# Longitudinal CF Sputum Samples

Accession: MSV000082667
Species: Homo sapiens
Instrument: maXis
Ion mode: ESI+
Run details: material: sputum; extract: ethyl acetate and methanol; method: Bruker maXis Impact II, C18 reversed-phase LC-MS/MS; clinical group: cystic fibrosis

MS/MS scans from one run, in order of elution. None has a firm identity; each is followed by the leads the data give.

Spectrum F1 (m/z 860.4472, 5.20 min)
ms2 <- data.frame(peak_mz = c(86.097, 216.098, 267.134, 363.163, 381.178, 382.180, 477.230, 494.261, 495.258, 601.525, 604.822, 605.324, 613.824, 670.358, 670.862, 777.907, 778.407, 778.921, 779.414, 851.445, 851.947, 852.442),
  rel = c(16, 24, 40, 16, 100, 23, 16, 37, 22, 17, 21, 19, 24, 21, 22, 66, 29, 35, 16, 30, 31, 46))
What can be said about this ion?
Small ions: 86.097 C5H12N+.

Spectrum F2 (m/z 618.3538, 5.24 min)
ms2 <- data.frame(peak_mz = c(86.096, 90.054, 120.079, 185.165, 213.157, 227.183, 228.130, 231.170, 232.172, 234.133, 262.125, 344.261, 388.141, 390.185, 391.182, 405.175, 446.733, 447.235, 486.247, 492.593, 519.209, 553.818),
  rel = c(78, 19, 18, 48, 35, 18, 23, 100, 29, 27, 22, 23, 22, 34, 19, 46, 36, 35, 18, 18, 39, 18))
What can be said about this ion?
Small ions: 90.054 C3H8NO2+, 86.096 C5H12N+.

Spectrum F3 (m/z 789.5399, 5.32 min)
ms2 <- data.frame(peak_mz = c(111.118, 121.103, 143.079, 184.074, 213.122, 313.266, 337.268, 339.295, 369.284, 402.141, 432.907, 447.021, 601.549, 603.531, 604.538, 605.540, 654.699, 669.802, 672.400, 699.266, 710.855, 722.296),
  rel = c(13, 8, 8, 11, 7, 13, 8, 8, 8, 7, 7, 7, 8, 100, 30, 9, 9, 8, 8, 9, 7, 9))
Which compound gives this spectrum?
A weak lead: PS 35:3, C41H74NO10P, [M+NH4]+.
Annotated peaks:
  213.122 = C10H17N2O3+
  337.268 = C16H37N2O5+

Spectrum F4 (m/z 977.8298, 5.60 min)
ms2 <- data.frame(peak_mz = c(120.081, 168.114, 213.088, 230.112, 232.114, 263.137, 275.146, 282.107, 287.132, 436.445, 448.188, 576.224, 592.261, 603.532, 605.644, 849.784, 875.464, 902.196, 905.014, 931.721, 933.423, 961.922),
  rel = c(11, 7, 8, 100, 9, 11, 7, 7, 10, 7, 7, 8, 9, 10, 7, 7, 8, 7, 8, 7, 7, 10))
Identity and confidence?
Small ions: 120.081 C8H10N+.

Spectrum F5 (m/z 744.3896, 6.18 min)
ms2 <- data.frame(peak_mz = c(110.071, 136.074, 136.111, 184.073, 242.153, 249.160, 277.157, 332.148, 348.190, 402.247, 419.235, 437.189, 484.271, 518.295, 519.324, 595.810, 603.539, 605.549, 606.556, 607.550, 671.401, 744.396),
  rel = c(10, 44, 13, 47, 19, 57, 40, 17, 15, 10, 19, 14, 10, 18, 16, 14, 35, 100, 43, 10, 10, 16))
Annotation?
Small ions: 136.111 C9H14N+, 110.071 C5H8N3+.

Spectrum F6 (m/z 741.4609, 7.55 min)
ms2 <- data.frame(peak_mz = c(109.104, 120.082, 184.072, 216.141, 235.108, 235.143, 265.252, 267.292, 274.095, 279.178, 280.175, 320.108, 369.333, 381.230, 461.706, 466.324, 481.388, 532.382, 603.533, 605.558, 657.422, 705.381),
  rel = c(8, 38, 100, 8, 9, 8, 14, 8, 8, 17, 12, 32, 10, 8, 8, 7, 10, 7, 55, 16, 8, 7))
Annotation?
Small ions: 120.082 C8H10N+.

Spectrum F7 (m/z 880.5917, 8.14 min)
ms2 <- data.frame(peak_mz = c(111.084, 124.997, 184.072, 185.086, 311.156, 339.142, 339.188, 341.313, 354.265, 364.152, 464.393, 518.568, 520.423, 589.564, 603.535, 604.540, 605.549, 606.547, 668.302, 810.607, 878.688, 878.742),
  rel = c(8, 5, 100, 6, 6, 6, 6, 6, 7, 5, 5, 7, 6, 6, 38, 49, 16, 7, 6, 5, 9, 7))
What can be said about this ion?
Tentative composition C45H87NO13P+.
Annotated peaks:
  339.142 = C17H23O7+
  354.265 = C20H36NO4+
  464.393 = C25H54NO6+
  518.568 = C36H72N+
  589.564 = C36H78O3P+
  603.535 = C39H71O4+
  605.549 = C39H73O4+

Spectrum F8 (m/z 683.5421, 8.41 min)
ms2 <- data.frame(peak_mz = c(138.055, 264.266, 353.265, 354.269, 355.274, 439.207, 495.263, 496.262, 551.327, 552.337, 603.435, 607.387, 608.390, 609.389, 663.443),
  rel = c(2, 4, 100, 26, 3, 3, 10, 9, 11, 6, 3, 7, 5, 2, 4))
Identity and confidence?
Composition C38H76NaO8+; not identified further. A better scan would help confirm this.
Annotated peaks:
  353.265 = C19H38NaO4+

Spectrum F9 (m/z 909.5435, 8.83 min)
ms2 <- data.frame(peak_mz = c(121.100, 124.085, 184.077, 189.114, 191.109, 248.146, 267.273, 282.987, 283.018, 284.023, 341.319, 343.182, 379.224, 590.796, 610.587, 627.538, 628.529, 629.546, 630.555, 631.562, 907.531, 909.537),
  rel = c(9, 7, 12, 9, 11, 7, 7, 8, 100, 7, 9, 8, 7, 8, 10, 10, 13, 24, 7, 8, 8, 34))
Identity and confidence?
C47H83NaO13P+; most likely C47H83O13P as [M+Na]+. No structure assigned.
Annotated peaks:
  121.100 = C9H13+
  283.018 = C6H13NaO9P+
  627.538 = C41H71O4+

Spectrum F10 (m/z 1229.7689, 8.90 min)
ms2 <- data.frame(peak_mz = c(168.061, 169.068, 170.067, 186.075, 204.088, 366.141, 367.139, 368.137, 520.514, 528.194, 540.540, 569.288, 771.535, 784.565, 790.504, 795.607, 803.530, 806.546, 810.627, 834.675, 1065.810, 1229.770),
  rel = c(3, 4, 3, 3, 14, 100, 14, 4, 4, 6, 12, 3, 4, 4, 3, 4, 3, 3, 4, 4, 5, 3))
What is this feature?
Tentative composition C60H113N2O23+.
Annotated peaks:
  204.088 = C11H12N2O2+•
  367.139 = C18H23O8+
  810.627 = C43H88NO12+
  1229.770 = precursor
Chance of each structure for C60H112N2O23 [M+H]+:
  GA1 d18:0/13:0, CCCCCCCCCCCCCCCC(=O)NC(COC1OC(CO)C(OC2OC(CO)C(OC3OC(CO)C(O)C(OC4OC(CO)C(O)C(O)C4O)C3NC(C)=O)C(O)C2O)C(O)C1O)C(O)CCCCCCCCCCCCCCC (21%)
  GA1 d20:0/14:0, CCCCCCCCCCCCCCCCCC(O)C(COC1OC(CO)C(OC2OC(CO)C(OC3OC(CO)C(O)C(OC4OC(CO)C(O)C(O)C4O)C3NC(C)=O)C(O)C2O)C(O)C1O)NC(=O)CCCCCCCCCCCCC (13%)
  iGb4Cer d18:0/16:0, CCCCCCCCCCCCCCCC(=O)NC(COC1OC(CO)C(OC2OC(CO)C(O)C(OC3OC(CO)C(O)C(OC4OC(CO)C(O)C(O)C4NC(C)=O)C3O)C2O)C(O)C1O)C(O)CCCCCCCCCCCCCCC (3%)
  something else (63%)

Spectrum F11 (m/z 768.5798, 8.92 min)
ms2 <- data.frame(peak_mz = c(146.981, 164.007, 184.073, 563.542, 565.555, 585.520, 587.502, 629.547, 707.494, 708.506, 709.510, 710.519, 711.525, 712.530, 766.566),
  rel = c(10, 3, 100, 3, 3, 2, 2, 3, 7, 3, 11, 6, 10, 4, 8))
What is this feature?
Tentative composition C44H81NO7P+. What was isolated is the M+2 isotope of that ion.

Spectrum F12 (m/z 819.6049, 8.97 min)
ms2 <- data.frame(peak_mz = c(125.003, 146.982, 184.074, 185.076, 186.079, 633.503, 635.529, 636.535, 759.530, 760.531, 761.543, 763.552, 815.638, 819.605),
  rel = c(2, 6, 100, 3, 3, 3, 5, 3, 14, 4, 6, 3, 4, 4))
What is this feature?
Tentative composition C48H85NO7P+. What was isolated is the M+1 isotope of that ion.

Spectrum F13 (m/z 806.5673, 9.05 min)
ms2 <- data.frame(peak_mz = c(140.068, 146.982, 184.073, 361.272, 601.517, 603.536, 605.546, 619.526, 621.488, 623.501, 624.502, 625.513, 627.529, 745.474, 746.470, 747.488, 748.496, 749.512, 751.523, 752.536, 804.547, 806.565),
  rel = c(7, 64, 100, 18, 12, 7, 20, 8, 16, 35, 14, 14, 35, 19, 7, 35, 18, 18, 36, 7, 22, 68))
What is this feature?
A weak lead: PC 38:6, C46H80NO8P, [M+H]+.
Annotated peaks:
  361.272 = C23H37O3+
  601.517 = C39H69O4+
  605.546 = C39H73O4+
  619.526 = C39H71O5+
  749.512 = C43H74O8P+
  751.523 = C43H76O8P+
  752.536 = C46H75NO5P+
  806.565 = precursor

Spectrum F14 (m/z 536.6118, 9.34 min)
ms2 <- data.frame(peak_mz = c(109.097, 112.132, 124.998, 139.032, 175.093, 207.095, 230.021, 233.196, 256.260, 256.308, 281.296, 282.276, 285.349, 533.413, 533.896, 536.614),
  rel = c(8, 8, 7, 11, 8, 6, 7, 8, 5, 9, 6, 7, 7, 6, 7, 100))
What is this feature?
Composition C37H78N+; not identified further. A better scan would help confirm this.

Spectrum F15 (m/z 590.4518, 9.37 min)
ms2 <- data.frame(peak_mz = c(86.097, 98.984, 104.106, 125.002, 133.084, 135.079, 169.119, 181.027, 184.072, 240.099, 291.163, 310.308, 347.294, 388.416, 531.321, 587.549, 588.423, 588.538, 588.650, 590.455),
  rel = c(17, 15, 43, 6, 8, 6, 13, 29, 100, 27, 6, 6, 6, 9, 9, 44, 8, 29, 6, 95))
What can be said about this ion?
A weak lead: LPC O-24:2, C32H64NO6P, [M+H]+. A better scan would help confirm this.
Annotated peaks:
  86.097 = C5H12N+
  98.984 = H4O4P+
  104.106 = C5H14NO+
  240.099 = C8H19NO5P+
  310.308 = C20H40NO+
  590.455 = precursor

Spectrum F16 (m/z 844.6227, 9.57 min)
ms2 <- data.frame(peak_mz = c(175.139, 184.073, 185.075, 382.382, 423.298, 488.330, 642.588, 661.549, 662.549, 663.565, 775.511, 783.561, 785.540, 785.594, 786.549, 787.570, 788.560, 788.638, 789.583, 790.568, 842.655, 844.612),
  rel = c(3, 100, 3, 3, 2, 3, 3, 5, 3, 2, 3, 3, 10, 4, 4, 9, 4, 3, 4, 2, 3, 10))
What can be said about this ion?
A weak lead: PC O-42:8, C50H86NO7P, [M+H]+. A better scan would help confirm this.
Annotated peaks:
  788.560 = C46H79NO7P+
  844.612 = precursor

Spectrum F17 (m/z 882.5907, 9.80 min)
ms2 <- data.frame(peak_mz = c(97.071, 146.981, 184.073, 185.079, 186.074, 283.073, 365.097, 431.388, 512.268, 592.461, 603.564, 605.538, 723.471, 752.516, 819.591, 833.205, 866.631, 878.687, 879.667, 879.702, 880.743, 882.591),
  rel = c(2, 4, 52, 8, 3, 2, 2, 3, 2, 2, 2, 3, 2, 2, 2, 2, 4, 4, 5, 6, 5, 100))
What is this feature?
Tentative composition C48H85NO11P+. A better scan would help confirm this.
Annotated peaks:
  185.079 = C9H13O4+
  431.388 = C29H51O2+
  882.591 = precursor

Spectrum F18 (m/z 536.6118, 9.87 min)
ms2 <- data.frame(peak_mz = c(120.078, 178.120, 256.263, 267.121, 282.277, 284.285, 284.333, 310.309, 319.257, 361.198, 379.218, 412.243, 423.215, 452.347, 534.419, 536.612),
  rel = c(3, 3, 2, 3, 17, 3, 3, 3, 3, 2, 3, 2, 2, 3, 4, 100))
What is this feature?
Tentative composition C37H78N+.

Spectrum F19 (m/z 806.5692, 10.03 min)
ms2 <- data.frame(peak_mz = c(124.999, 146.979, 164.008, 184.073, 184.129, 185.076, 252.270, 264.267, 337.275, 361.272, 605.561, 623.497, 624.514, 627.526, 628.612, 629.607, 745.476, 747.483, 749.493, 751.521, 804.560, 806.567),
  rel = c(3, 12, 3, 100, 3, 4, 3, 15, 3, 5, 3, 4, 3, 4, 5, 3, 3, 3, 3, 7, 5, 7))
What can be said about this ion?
C46H81NO8P+; most likely C46H80NO8P as [M+H]+. No structure assigned.
Annotated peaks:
  264.267 = C18H34N+
  361.272 = C23H37O3+
  751.521 = C43H76O8P+

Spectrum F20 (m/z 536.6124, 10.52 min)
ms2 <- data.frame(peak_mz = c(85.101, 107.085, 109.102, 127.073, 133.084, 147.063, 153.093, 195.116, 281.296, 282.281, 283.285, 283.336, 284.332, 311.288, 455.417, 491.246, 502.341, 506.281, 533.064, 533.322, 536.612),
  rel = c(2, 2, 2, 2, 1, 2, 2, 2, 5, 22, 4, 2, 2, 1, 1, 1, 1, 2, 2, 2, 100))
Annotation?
Small ions: 107.085 C8H11+, 85.101 C6H13+.

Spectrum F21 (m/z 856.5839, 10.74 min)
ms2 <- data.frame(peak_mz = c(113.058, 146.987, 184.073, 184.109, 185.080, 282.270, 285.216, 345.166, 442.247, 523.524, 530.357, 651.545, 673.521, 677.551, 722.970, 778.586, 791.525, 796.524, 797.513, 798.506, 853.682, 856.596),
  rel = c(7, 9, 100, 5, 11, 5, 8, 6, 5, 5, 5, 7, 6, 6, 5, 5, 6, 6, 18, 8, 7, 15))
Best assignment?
C50H83NO8P+; most likely C50H82NO8P as [M+H]+. No structure assigned.
Annotated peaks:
  184.109 = C6H19NO3P+
  185.080 = C9H13O4+
  345.166 = C13H30O8P+
  523.524 = C38H67+
  530.357 = C28H53NO6P+
  778.586 = C49H81NO4P+
  796.524 = C47H75NO7P+
  797.513 = C47H74O8P+
  798.506 = C46H73NO8P+

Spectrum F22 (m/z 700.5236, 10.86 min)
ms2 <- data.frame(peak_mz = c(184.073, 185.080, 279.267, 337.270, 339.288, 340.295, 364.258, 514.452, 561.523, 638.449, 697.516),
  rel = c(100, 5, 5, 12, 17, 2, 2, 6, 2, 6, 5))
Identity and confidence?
Tentative composition C39H75NO7P+.
Annotated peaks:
  185.080 = C9H13O4+
  279.267 = C19H35O+
  339.288 = C21H39O3+
  638.449 = C36H65NO6P+
